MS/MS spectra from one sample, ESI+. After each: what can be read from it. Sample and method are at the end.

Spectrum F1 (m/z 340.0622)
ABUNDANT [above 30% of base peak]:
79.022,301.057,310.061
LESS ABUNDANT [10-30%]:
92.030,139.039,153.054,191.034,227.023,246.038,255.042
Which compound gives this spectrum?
Small ions: 153.054 C8H9O3+, 139.039 C7H7O3+. No confident formula. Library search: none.

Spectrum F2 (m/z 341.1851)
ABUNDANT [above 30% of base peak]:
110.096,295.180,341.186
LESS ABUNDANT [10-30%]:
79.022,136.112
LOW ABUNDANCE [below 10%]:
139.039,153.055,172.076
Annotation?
Neutral losses: CH2O2 to 295.180. Formula candidates: C20H25N2O3+, score 0.88. If right, neutral C20H24N2O3, [M+H]+. Under C20H25N2O3+: main product ions: 295.180 C19H23N2O+, 172.076 C11H10NO+, 153.055 C8H9O3+, 139.039 C7H7O3+, 136.112 C9H14N+, 110.096 C7H12N+. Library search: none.

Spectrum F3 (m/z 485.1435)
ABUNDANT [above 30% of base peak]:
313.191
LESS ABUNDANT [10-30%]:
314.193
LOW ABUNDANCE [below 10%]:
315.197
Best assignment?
Best ion formula, uncertain: C25H30BrN2O3+.
Structure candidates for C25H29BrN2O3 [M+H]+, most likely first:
- O=C(CC1CCN(C(=O)C(Oc2ccccc2Br)c2ccccc2)CC1)N1CCCC1 0.28
- something else 0.72
Annotated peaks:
- m/z 313.191 C19H25N2O2+ (C6H5BrO lost)

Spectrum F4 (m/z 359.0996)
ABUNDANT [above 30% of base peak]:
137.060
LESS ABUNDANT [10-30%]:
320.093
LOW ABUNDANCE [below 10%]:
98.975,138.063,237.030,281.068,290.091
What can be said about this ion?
Small ions: 137.060 C8H9O2+. Formula candidates: C14H20N2O7P+, score 0.16. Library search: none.

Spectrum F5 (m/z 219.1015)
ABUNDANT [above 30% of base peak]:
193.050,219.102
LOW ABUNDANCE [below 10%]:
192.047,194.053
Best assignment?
Best ion formula, uncertain: C13H15O3+. This scan alone may not settle the call.

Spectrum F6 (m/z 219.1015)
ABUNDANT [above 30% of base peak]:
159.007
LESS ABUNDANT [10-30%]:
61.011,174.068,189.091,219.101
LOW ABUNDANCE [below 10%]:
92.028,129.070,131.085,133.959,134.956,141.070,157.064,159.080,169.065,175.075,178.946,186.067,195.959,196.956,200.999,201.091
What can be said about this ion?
Best ion formula, uncertain: C13H15O3+. Much of the strong signal is not assigned to this ion.

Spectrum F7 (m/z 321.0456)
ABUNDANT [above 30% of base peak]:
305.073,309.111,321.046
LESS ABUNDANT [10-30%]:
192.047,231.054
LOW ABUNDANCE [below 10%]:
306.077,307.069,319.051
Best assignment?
Likely inorganic or metal-containing ion. This scan alone may not settle the call.

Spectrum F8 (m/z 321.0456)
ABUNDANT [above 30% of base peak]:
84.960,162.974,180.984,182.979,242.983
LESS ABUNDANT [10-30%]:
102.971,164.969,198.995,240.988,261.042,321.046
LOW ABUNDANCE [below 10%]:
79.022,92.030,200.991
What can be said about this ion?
Likely inorganic or metal-containing ion.
